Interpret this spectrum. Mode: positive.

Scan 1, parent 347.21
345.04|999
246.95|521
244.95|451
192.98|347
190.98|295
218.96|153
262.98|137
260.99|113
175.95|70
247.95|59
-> Ion formula probably C21H28N2NaO+. Another ion of the same compound would help confirm this. Eluted at 2.9 min.

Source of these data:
Sample origin: Cyanobacteria
Acquired on: maXis
Preparation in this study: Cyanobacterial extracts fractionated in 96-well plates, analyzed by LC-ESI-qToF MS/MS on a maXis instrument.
This injection: method: LC-ESI-qToF MS/MS, maXis
Study: Cyanobacteria
MassIVE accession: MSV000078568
